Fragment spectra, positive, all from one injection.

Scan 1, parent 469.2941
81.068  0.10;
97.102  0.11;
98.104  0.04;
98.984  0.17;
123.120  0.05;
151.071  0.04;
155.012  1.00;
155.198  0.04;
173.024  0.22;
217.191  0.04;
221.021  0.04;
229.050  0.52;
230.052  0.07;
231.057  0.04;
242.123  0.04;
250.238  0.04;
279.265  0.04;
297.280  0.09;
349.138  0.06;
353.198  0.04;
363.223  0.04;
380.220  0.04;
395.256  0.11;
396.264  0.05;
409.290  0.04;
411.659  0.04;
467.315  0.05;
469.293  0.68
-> Probably LPG O-16:1, C22H45O8P, as [M+H]+. Retention time: 8.2 min.
Peaks: 81.068 C6H9+; 97.102 C7H13+; 98.984 H4O4P+; 221.021 C7H10O6P+; 297.280 C19H37O2+; 395.256 C19H40O6P+; 469.293 C22H46O8P+ (precursor)

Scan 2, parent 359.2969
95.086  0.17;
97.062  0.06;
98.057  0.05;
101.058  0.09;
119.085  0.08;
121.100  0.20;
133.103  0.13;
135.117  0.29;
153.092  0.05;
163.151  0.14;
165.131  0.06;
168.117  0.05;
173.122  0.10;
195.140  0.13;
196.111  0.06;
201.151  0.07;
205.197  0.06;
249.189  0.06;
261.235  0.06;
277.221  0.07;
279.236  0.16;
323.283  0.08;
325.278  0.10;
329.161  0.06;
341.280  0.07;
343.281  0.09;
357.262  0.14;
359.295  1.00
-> Tentative composition C24H39O2+. Retention time: 8.1 min.

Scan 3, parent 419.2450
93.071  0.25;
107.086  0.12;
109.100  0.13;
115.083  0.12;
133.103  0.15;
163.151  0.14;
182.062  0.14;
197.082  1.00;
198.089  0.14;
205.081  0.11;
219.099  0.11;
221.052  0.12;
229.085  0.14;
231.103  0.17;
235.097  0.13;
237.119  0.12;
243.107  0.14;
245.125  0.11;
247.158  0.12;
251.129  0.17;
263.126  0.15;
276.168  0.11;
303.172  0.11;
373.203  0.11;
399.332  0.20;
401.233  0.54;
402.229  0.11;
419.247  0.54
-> Tentative composition C24H35O6+. Retention time: 8.1 min.
Peaks: 93.071 C7H9+; 107.086 C8H11+; 109.100 C8H13+; 133.103 C10H13+; 197.082 C10H13O4+; 229.085 C14H13O3+; 231.103 C14H15O3+; 235.097 C13H15O4+; 251.129 C14H19O4+; 263.126 C15H19O4+; 303.172 C22H23O+; 373.203 C22H29O5+; 401.233 C24H33O5+; 419.247 C24H35O6+ (precursor)
Structure candidates for C24H34O6 [M+H]+, most likely first: COc1cc(OC)c2c(c1)C(CCCCCC1CCCC3(CCC(C)O3)O1)OC2=O (0.10); COc1c(O)c(C)c(CC=C(C)CCC=C(C)CC2CC(C)C(=O)O2)c(O)c1OC (in silico) (0.04); not listed (0.86)

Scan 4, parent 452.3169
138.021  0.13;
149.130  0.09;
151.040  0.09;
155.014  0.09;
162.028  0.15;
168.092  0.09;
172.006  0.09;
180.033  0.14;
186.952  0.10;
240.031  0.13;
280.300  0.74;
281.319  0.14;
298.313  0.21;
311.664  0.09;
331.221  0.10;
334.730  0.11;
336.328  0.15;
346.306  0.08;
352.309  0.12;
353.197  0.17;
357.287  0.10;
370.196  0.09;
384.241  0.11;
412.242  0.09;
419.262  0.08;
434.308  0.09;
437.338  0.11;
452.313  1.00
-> Tentative composition C22H47NO6P+. A better scan would help confirm this. Retention time: 8.3 min.

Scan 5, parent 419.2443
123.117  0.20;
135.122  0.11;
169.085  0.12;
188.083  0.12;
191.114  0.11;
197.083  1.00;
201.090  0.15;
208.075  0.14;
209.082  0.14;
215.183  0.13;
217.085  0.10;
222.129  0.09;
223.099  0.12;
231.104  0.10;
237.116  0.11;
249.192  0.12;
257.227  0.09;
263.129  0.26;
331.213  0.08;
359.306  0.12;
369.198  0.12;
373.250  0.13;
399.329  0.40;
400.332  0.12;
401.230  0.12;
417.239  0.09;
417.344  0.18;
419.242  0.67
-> Tentative composition C24H35O6+. Retention time: 8.1 min.
Peaks: 123.117 C9H15+; 169.085 C9H13O3+; 197.083 C10H13O4+; 201.090 C13H13O2+; 209.082 C11H13O4+; 217.085 C13H13O3+; 223.099 C12H15O4+; 231.104 C14H15O3+; 257.227 C19H29+; 263.129 C15H19O4+; 331.213 C17H31O6+; 401.230 C24H33O5+; 419.242 C24H35O6+ (precursor)

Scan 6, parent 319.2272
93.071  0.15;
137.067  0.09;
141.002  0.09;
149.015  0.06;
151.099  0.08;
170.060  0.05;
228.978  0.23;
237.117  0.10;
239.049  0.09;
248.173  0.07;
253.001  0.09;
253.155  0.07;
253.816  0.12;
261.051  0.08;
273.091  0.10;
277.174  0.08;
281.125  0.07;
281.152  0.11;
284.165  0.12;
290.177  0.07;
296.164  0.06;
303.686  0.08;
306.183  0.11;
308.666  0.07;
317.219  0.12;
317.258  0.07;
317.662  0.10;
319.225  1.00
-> Tentative composition C20H31O3+. A better scan would help confirm this. Retention time: 8.2 min.

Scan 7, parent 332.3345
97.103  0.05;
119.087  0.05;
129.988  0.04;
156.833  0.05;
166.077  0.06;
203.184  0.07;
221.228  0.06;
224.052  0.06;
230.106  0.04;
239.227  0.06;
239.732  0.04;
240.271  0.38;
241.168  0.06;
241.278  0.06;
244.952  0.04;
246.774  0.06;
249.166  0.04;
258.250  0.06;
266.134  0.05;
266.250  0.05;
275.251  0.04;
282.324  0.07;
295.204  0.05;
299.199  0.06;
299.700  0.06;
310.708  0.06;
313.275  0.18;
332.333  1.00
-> Tentatively Benzyl-dimethyl-tetradecylammonium, CCCCCCCCCCCCCC[N+](C)(C)Cc1ccccc1 or a related isomer (C23H42N, [M]+). Retention time: 8.2 min.

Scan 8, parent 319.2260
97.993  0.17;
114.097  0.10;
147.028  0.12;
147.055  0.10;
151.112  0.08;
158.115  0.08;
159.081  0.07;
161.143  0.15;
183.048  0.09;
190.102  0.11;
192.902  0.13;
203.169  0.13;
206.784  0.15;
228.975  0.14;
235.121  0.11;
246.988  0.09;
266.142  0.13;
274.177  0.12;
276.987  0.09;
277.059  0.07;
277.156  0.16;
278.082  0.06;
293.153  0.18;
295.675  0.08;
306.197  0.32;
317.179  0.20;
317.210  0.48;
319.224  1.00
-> Tentative composition C20H31O3+. A better scan would help confirm this. Some main peaks are unassigned, so the spectrum may be mixed. Retention time: 8.2 min.

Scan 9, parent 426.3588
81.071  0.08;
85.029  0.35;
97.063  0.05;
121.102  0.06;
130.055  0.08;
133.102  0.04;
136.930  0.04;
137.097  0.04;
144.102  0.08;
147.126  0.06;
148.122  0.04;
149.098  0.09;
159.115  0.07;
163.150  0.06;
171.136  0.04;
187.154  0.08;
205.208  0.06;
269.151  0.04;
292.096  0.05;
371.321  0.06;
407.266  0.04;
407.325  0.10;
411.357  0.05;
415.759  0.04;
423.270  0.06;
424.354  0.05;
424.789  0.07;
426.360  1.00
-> Tentative composition C25H48NO4+. Retention time: 8.2 min.

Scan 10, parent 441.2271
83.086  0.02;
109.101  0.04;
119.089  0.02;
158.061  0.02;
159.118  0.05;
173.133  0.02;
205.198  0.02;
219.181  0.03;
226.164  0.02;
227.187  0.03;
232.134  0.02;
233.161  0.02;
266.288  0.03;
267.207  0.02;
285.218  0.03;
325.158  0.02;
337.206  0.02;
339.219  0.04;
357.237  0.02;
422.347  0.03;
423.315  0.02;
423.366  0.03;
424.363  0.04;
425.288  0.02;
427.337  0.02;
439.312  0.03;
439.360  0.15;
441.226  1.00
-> Tentative composition C24H34NaO6+. A better scan would help confirm this. Retention time: 8.1 min.

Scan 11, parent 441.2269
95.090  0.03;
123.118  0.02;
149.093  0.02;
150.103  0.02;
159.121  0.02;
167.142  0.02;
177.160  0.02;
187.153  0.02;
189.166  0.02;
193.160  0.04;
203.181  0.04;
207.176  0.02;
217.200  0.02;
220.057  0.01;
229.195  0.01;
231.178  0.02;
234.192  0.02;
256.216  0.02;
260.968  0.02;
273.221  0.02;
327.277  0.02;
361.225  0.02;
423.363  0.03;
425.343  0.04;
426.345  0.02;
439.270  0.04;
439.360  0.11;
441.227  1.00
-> Tentative composition C24H34NaO6+. A better scan would help confirm this. Retention time: 8.1 min.

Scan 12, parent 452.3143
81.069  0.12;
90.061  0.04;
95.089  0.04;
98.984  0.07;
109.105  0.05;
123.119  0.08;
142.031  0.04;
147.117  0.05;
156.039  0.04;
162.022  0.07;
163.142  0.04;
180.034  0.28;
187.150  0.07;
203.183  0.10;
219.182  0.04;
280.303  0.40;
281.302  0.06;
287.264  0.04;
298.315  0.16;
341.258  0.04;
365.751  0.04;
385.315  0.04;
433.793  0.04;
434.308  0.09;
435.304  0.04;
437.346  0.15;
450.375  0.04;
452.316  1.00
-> Probably LPE O-17:1, C22H46NO6P, as [M+H]+. A better scan would help confirm this. Retention time: 8.2 min.
Peaks: 81.069 C6H9+; 98.984 H4O4P+; 147.117 C11H15+; 187.150 C14H19+; 203.183 C15H23+; 280.303 C19H38N+; 298.315 C19H40NO+; 434.308 C22H45NO5P+; 452.316 C22H47NO6P+ (precursor)

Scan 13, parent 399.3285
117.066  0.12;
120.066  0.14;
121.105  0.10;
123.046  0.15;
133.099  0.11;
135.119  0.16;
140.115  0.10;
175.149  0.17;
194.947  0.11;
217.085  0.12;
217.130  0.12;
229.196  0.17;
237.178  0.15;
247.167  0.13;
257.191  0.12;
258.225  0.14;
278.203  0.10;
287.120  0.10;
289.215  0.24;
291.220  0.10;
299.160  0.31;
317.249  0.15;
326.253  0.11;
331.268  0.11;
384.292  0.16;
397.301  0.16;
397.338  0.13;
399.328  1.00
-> The ion is C27H43O2+. A better scan would help confirm this. Retention time: 8.1 min.

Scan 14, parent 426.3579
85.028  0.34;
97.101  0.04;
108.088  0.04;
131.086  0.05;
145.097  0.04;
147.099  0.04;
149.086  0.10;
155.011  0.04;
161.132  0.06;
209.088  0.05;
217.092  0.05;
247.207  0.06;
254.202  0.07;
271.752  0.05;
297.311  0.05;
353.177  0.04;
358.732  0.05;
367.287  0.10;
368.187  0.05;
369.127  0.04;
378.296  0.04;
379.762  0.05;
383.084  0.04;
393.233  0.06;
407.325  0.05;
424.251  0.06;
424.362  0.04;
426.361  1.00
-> Tentative composition C25H48NO4+. Retention time: 8.2 min.

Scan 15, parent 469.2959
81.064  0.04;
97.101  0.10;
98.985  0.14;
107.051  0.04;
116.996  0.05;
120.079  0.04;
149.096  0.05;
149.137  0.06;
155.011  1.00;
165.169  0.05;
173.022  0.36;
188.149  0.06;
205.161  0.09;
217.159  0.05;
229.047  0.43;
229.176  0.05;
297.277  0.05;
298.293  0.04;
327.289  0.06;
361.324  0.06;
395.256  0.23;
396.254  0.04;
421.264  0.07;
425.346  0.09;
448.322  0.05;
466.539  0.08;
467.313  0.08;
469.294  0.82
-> Probably LPG O-16:1, C22H45O8P, as [M+H]+. Retention time: 8.2 min.
Peaks: 97.101 C7H13+; 98.985 H4O4P+; 149.096 C10H13O+; 155.011 C3H8O5P+; 173.022 C3H10O6P+; 205.161 C14H21O+; 217.159 C15H21O+; 229.047 C6H14O7P+; 297.277 C19H37O2+; 327.289 C20H39O3+; 395.256 C19H40O6P+; 469.294 C22H46O8P+ (precursor)

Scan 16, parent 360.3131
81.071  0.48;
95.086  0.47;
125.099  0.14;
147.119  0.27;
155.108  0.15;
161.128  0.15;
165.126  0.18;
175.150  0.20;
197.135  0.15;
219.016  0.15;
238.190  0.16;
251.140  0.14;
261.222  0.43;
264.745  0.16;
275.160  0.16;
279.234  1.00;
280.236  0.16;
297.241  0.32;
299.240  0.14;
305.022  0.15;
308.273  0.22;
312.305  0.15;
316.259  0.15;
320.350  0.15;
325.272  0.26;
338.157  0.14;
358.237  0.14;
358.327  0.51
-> Ion C20H42NO4+, likely [M+NH4]+ of C20H38O4; structure open. A better scan would help confirm this. Retention time: 8.1 min.
Peaks: 81.071 C6H9+; 95.086 C7H11+; 155.108 C9H15O2+; 175.150 C13H19+; 261.222 C18H29O+; 279.234 C18H31O2+; 297.241 C18H33O3+; 325.272 C20H37O3+

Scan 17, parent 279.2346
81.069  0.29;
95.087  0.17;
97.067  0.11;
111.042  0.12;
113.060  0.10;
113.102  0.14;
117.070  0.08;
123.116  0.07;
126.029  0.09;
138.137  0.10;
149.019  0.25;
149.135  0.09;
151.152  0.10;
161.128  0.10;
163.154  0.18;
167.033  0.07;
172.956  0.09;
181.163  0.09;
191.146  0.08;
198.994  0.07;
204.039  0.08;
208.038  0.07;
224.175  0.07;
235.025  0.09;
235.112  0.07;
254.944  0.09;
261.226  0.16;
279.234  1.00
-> Tentative composition C18H31O2+. Retention time: 8.3 min.

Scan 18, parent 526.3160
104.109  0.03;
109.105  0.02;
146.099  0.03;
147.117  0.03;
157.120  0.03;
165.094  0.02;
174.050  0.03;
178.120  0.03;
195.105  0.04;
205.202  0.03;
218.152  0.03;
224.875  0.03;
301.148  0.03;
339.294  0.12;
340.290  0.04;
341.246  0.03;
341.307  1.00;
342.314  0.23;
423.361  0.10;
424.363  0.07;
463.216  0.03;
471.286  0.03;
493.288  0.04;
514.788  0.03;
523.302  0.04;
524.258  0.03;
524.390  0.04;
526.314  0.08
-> Tentative composition C24H49NO9P+. Likely class: Glycerophospholipids. Retention time: 8.1 min.
Peaks: 339.294 C21H39O3+; 341.307 C21H41O3+; 526.314 C24H49NO9P+ (precursor)

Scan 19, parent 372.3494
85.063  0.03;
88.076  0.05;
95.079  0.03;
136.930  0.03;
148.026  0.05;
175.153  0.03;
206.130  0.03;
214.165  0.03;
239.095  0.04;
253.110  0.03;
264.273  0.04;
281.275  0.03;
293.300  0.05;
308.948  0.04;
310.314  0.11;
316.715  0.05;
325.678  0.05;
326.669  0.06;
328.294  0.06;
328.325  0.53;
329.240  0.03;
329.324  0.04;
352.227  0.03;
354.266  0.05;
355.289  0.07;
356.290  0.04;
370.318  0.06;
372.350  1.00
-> Tentative composition C22H46NO3+. Retention time: 8.3 min.
Peaks: 88.076 C4H10NO+; 310.314 C20H40NO+; 328.325 C20H42NO2+; 372.350 C22H46NO3+ (precursor)

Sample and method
Sample origin: Mus musculus
Instrument: maXis
Study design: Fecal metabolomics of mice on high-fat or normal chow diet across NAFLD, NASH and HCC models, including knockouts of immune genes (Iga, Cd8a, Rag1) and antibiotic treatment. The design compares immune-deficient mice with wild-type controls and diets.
Extract: ethanol-water (9:1)
Material: feces
Health: CD8KO
Treatment: normal chow diet
Antibiotics: none
Time: 11 months
Strain: C57Bl/6
Method: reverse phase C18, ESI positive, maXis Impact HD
Genotype: Cd8a knockout
Project: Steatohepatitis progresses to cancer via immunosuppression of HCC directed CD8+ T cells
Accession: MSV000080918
